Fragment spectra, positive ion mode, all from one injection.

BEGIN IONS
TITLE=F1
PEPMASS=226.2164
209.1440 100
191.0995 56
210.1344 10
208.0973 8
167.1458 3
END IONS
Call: Ion formula C14H28NO+; adduct and structure open. A better scan would help confirm this. Some main peaks are unassigned, so the spectrum may be mixed. It comes off at 20.5 min.

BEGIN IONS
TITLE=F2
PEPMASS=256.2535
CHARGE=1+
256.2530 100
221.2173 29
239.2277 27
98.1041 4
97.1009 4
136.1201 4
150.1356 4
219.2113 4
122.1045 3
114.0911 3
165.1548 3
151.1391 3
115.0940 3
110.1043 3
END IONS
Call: Mass differences fit NH3 to 239.2277, H2O + NH3 to 221.2173. No formula scored well. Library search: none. It comes off at 20.1 min.

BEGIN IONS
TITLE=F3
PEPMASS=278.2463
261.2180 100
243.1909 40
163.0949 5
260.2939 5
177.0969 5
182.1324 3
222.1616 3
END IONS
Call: Ion formula C18H32NO+; adduct and structure open. A better scan would help confirm this. It comes off at 20.0 min.

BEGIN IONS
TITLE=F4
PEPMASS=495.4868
242.2477 100 C15H32NO+
254.2474 36 C16H32NO+
241.9437 14
237.2211 10 C16H29O+
219.2113 9 C16H27+
242.9448 7
439.2040 4
END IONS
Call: Best ion formula, uncertain: C31H63N2O2+. It comes off at 20.1 min.
Structure candidates for C31H62N2O2 [M+H]+, most likely first: 24% N-[(pentadecanoylamino)methyl]pentadecanamide, CCCCCCCCCCCCCCC(=O)NCNC(=O)CCCCCCCCCCCCCC; 76% other

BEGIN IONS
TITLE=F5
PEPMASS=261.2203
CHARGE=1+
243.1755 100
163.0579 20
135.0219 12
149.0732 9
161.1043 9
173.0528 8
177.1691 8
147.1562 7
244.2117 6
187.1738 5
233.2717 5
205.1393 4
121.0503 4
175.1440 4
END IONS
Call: Best ion formula, uncertain: C18H29O+. A better scan would help confirm this. Some main peaks are unassigned, so the spectrum may be mixed. It comes off at 20.4 min.

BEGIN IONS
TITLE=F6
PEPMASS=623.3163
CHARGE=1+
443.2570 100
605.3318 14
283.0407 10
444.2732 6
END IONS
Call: Ion formula C27H53NaO12P+; adduct and structure open. A better scan would help confirm this. It comes off at 19.8 min.

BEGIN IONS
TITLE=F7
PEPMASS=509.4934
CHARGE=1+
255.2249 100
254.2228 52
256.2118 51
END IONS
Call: Best ion formula, uncertain: C32H63N2O2+. What was isolated is the M+2 isotope of that ion. It comes off at 19.7 min.

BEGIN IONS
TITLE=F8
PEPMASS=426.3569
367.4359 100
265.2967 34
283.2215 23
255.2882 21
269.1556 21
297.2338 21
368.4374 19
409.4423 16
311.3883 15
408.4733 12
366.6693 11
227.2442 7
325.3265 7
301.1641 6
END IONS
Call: Best ion formula, uncertain: C25H48NO4+. A better scan would help confirm this. It comes off at 19.9 min.

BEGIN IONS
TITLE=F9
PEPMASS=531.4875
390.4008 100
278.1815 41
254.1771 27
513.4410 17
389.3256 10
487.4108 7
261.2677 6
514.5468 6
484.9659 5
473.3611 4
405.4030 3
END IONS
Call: Best ion formula, uncertain: C34H63N2O2+. A better scan would help confirm this. Some main peaks are unassigned, so the spectrum may be mixed. It comes off at 19.7 min.

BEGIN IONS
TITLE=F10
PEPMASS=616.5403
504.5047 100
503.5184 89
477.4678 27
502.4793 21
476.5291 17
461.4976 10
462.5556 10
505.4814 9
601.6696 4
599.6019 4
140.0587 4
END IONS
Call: Likely inorganic or metal-containing ion. A better scan would help confirm this. It comes off at 19.8 min.

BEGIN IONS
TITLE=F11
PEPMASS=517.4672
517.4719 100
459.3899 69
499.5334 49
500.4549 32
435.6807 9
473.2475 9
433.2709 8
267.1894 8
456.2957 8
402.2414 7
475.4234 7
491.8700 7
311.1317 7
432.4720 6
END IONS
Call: Best ion formula, uncertain: C31H62N2NaO2+. Another ion of the same compound would help confirm this. It comes off at 20.2 min.

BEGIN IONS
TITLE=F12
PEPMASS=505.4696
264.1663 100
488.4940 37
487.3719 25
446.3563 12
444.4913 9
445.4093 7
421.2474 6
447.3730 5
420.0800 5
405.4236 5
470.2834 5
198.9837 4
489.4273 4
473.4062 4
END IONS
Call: Best ion formula, uncertain: C30H62N2NaO2+. Another ion of the same compound would help confirm this. Some main peaks are unassigned, so the spectrum may be mixed. It comes off at 20.4 min.

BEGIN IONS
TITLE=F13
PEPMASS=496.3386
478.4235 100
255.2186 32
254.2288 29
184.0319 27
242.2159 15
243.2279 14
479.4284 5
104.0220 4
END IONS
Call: Best ion formula, uncertain: C24H51NO7P+. A better scan would help confirm this. Some main peaks are unassigned, so the spectrum may be mixed. It comes off at 20.1 min.

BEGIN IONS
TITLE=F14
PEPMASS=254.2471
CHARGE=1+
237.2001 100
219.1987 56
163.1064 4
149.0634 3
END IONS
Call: Ion formula C16H32NO+; adduct and structure open. A better scan would help confirm this. Some main peaks are unassigned, so the spectrum may be mixed. It comes off at 20.5 min.

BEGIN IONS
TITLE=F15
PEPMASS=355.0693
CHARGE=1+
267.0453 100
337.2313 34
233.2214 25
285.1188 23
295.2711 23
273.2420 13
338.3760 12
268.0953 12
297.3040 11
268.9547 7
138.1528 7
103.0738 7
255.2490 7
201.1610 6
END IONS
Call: Likely siloxane background ion. A better scan would help confirm this. It comes off at 20.4 min.

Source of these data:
Sample origin: Homo sapiens
Instrument: LTQ Orbitrap Velos
Study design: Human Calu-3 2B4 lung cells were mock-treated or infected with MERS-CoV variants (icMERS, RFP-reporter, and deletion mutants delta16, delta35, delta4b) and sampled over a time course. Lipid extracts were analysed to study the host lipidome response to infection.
Run details: method: lipidomics, positive mode; time: 7 hours; material: Calu-3 2B4 cells; treatment: MERS-CoV expressing RFP infection
Study: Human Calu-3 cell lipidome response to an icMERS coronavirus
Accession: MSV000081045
